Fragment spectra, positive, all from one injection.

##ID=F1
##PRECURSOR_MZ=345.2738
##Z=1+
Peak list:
> 70.0652 13 (C4H8N+)
> 115.0866 100 (C5H11N2O+)
> 116.0705 5 (C5H10NO2+)
> 133.0971 4
> 141.0658 4
> 157.0972 3
> 291.2428 5 (C18H31N2O+ loss of 3 H2O)
> 309.2533 18 (C18H33N2O2+ loss of 2 H2O)
> 327.2638 18 (C18H35N2O3+ loss of H2O)
> 328.2477 4 (C18H34NO4+ loss of NH3)
> 345.2744 10 (precursor)
END
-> Tentatively 3-hydroxytridecanoyl ornithine, CCCCCCCCCCC(O)CC(=O)NC(CCCN)C(=O)O or a related isomer (C18H36N2O4, [M+H]+). Class: Carboxylic acids and derivatives. Eluted at 549 s.
Possible structures for C18H36N2O4 [M+H]+ (probability): 3-hydroxytridecanoyl ornithine, CCCCCCCCCCC(O)CC(=O)NC(CCCN)C(=O)O 0.52 | something else 0.48

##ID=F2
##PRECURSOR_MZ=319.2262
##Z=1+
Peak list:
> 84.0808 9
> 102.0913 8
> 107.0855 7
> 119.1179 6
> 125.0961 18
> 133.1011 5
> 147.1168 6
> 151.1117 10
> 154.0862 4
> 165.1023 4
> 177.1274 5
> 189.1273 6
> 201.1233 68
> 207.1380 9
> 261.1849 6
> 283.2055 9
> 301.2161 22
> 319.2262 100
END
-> Mass differences fit H2O to 301.2161, 2 H2O to 283.2055. Fragments with one fitting formula: 151.1117 C10H15O+, 147.1168 C11H15+, 133.1011 C10H13+, 125.0961 C8H13O+, 119.1179 C5H15N2O+, 107.0855 C8H11+, 102.0913 C5H12NO+, 84.0808 C5H10N+. Eluted at 552 s.

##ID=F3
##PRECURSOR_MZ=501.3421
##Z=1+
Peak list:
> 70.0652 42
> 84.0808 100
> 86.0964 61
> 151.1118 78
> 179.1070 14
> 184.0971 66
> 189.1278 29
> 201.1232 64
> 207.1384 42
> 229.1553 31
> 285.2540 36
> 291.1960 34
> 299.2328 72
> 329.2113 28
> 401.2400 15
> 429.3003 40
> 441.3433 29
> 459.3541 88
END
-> Fragments with one fitting formula: 151.1118 C10H15O+, 86.0964 C5H12N+, 84.0808 C5H10N+, 70.0652 C4H8N+. Often a marker: 86.0964 (leucine or isoleucine immonium), 84.0808 (lysine or pipecolate immonium), 70.0652 (proline immonium); isomers are possible. Eluted at 550 s.

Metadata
Organism: Micromonospora chokoriensis
MS platform: Q Exactive
Study design: Micromonospora chokoriensis strains were grown on A1 agar and extracted to look for desferrioxamine and ferrioxamine siderophores.
Method: Q Exactive
Medium: A1 agar
Extract: Bligh and Dyer extraction, lower layer, methanol reconstituted
Study: Micromonospora DesFerrioxamines
